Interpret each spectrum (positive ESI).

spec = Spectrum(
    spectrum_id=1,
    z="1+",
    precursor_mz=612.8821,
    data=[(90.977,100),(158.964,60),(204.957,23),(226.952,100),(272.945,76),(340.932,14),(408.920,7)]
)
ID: Likely inorganic or metal-containing ion. It comes off at 0.6 min.

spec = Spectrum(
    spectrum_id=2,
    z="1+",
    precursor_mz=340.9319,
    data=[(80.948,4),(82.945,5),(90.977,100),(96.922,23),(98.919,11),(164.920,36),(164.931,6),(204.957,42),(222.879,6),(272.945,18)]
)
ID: Likely inorganic or metal-containing ion. It comes off at 0.6 min.

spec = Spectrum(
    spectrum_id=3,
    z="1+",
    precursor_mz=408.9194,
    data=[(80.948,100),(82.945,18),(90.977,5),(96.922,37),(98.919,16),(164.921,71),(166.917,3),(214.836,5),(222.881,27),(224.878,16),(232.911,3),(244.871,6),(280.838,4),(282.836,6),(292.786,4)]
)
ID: Likely inorganic or metal-containing ion. It comes off at 0.6 min.

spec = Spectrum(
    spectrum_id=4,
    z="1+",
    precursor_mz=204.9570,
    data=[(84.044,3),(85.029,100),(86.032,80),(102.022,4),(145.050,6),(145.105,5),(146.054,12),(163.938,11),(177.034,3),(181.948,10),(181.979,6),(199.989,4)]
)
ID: Unknown. It comes off at 0.6 min.

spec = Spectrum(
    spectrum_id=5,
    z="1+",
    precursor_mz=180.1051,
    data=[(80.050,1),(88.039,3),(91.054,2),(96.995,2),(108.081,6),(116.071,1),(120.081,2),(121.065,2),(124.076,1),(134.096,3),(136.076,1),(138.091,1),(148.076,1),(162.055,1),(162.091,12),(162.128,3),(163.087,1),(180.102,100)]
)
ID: No annotation. It comes off at 0.6 min.

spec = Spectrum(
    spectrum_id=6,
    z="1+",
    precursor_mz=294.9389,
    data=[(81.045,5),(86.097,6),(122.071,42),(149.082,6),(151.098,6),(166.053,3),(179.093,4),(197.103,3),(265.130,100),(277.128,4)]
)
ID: Fragments with one fitting formula: 86.097 C5H12N+. It comes off at 0.7 min.

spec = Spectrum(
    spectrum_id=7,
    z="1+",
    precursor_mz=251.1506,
    data=[(80.948,2),(81.045,12,"C4H5N2+"),(102.091,5,"C5H12NO+"),(122.071,26,"C6H8N3+"),(123.079,12),(124.087,15,"C6H10N3+"),(178.134,2),(206.130,4,"C11H16N3O+ loss of CH3NO"),(223.156,49,"C11H19N4O+ loss of CO"),(233.089,2),(251.151,100,"C12H19N4O2+ precursor")]
)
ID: Likely formula C12H18N4O2 ([M+H]+, ion C12H19N4O2+). Class: Diazines. It comes off at 0.7 min.
Ranked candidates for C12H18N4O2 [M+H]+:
CC(=CCCO)N(C=O)Cc1cnc(C)nc1N: 19%
CCC(=O)C(C)N(C=O)Cc1cnc(C)nc1N (in silico): 9%
other: 72%

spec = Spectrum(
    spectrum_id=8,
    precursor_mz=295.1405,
    data=[(75.026,2),(81.044,3,"C4H5N2+"),(122.071,29,"C6H8N3+"),(123.079,3),(132.066,4,"C5H10NO3+"),(136.061,10,"C4H10NO4+"),(136.075,4),(137.064,3),(149.083,3,"C7H9N4+"),(151.098,3,"C7H11N4+"),(160.061,4,"C6H10NO4+"),(162.065,4,"C8H8N3O+"),(166.053,8,"C11H6N2+•"),(179.093,2),(197.103,2),(265.130,65,"C12H17N4O3+ loss of CH2O"),(277.126,3),(295.140,100,"C13H19N4O4+ precursor")]
)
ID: Ion formula probably C13H19N4O4+. It comes off at 0.7 min.

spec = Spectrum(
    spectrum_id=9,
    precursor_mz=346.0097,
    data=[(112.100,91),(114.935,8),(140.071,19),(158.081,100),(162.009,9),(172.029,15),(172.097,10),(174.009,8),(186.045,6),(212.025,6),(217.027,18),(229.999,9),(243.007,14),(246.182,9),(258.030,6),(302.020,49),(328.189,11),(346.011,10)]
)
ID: Losses from the precursor: CO2 to 302.020. Fragments with one fitting formula: 140.071 C7H10NO2+. It comes off at 0.8 min.

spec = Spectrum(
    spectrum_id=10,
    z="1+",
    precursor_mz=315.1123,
    data=[(81.045,6,"C4H5N2+"),(97.028,13,"C5H5O2+"),(122.071,82,"C6H8N3+"),(131.016,17,"C5H7O2S+"),(138.066,6,"C6H8N3O+"),(139.098,46,"C6H11N4+"),(140.082,5,"C6H10N3O+"),(167.093,23,"C7H11N4O+"),(192.059,5,"C9H10N3S+"),(210.070,41,"C9H12N3OS+"),(220.078,14,"C10H12N4S+•"),(233.086,4,"C11H13N4S+ loss of CH6O4"),(251.096,100,"C11H15N4OS+ loss of CH2O2 + H2O"),(269.107,35,"C11H17N4O2S+ loss of CH2O2"),(297.102,5,"C12H17N4O3S+ loss of H2O"),(315.112,33,"C12H19N4O4S+ precursor")]
)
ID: Ion formula probably C12H19N4O4S+. It comes off at 0.9 min.
Ranked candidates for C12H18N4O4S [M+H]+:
CC(=C(CCO)S(=O)O)N(C=O)Cc1cnc(C)nc1N: 12%
other: 88%

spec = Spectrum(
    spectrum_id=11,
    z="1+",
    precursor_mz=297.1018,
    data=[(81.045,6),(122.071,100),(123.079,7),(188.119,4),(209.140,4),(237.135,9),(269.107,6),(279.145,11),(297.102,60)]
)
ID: Candidate ion formulas, none certain: C12H17N4O3S+, score 0.82. Top candidate: [M+H]+ of C12H16N4O3S. If C12H17N4O3S+: fragment formulas: 269.107 C11H17N4O2S+, 237.135 C11H17N4O2+, 122.071 C6H8N3+, 81.045 C4H5N2+. It comes off at 0.9 min.

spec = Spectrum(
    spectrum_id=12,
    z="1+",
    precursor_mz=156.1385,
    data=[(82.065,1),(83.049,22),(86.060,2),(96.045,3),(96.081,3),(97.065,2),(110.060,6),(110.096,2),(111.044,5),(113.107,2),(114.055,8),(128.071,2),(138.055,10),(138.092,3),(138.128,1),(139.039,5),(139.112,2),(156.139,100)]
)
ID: Likely formula C9H17NO ([M+H]+, ion C9H18NO+). It comes off at 1.0 min.

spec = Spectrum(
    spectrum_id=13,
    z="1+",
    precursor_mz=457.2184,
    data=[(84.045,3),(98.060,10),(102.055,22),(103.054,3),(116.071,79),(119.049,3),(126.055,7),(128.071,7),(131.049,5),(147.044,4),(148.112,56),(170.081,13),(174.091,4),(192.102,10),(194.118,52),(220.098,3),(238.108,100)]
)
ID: Candidate ion formulas, none certain: C21H33N2O9+, score 0.73. If C21H33N2O9+: main product ions: 238.108 C12H16NO4+, 194.118 C11H16NO2+, 192.102 C11H14NO2+, 170.081 C8H12NO3+, 148.112 C10H14N+, 147.044 C9H7O2+, 131.049 C9H7O+, 128.071 C6H10NO2+, 126.055 C6H8NO2+, 116.071 C5H10NO2+, 102.055 C4H8NO2+, 98.060 C5H8NO+. It comes off at 1.1 min.

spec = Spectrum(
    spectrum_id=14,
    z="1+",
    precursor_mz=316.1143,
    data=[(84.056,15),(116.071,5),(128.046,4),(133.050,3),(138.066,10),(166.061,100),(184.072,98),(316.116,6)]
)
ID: Candidate ion formulas, none certain: C12H18N3O7+, score 0.83. Top candidate: [M+H]+ of C12H17N3O7. If C12H18N3O7+: main product ions: 184.072 C7H10N3O3+, 166.061 C7H8N3O2+, 138.066 C6H8N3O+, 116.071 C5H10NO2+, 84.056 C3H6N3+. Losses from the precursor: C5H8O4 to 184.072. It comes off at 1.4 min.

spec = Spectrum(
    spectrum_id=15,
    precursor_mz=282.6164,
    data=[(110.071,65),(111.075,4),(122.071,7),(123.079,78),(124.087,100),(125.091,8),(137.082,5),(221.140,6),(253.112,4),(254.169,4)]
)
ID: Unknown. It comes off at 1.5 min.

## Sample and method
Sample origin: Pseudo-nitzschia cuspidata
Mass spectrometer: Q Exactive
Study design: Cultures of the diatom Pseudo-nitzschia cuspidata treated with jasmonic acid were analysed by LC-MS on a Q Exactive, alongside domoic acid and related standards, blanks and QC runs.
Sample: method: Q Exactive; treatment: jasmonic acid
Data set: 220420 PcuspJA EnvMetabOrbi
